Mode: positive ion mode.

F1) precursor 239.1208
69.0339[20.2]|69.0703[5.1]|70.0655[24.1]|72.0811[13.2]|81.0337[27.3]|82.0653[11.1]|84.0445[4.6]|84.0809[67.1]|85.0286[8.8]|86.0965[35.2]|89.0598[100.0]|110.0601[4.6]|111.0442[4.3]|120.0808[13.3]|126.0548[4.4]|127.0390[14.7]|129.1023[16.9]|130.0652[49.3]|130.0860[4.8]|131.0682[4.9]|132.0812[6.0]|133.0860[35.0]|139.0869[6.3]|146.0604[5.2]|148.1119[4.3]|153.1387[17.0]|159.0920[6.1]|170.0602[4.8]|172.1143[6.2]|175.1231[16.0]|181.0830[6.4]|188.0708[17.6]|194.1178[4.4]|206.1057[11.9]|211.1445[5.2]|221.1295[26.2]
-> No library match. Formula: undetermined. Low-mass fragments fit 153.1387 C9H17N2+, 139.0869 C7H11N2O+, 132.0812 C9H10N+, 129.1023 C6H13N2O+, 120.0808 C8H10N+, 86.0965 C5H12N+, 84.0809 C5H10N+, 82.0653 C5H8N+, 81.0337 C5H5O+, 72.0811 C4H10N+, 70.0655 C4H8N+, 69.0703 C5H9+, 69.0339 C4H5O+. Often a marker: 86.0965 (leucine or isoleucine immonium), 84.0809 (lysine or pipecolate immonium), 70.0655 (proline immonium); isomers are possible. tR 2.3 min.

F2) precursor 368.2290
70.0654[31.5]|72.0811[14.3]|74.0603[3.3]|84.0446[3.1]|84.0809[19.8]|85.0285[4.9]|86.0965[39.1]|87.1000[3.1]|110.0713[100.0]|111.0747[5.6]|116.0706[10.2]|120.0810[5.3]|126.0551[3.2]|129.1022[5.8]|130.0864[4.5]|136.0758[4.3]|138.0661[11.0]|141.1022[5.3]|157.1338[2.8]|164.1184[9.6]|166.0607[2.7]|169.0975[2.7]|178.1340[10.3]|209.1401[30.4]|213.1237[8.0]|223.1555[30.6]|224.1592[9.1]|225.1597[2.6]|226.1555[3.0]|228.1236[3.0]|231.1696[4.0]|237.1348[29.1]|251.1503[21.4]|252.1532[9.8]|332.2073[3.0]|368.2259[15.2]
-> Ion C17H30N5O4+, likely [M+H]+ of C17H29N5O4; structure open. tR 2.3 min.
Chance of each structure for C17H29N5O4 [M+H]+: CC(C)CC(NC(=O)C(NC(=O)C(N)Cc1cnc[nH]1)C(C)C)C(=O)O (0.12); CCC(C)C(NC(=O)C(NC(=O)C(N)Cc1cnc[nH]1)C(C)C)C(=O)O (0.09); something else (0.79)
Annotated peaks: 70.0654 C4H8N+; 72.0811 C4H10N+; 84.0809 C5H10N+; 85.0285 C4H5O2+; 86.0965 C5H12N+; 110.0713 C5H8N3+; 116.0706 C5H10NO2+; 120.0810 C8H10N+; 129.1022 C6H13N2O+; 130.0864 C6H12NO2+; 136.0758 C8H10NO+; 138.0661 C6H8N3O+; 141.1022 C7H13N2O+; 164.1184 C9H14N3+; 178.1340 C10H16N3+; 209.1401 C10H17N4O+; 213.1237 C10H17N2O3+; 223.1555 C11H19N4O+; 237.1348 C11H17N4O2+; 251.1503 C12H19N4O2+; 368.2259 C17H30N5O4+ precursor

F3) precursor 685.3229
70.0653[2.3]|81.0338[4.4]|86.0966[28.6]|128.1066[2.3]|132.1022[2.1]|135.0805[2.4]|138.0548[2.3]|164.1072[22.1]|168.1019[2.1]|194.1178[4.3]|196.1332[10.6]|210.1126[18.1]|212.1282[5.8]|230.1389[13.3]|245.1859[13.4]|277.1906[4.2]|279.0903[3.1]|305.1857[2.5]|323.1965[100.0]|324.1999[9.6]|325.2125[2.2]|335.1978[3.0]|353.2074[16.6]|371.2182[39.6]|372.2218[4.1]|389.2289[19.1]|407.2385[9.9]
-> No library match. Formula: undetermined. Low-mass fragments fit 164.1072 C10H14NO+, 86.0966 C5H12N+. Often a marker: 86.0966 (leucine or isoleucine immonium); isomers are possible. tR 2.3 min.

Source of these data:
Sample origin: Homo sapiens
Acquired on: Q Exactive
Study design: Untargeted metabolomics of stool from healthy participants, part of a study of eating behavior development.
Extract: ethanol-water (9:1)
Method: C18 RP-UHPLC, Q Exactive, positive mode
Clinical group: healthy
Material: stool
Study: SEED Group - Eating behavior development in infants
Keywords: Metabolomics
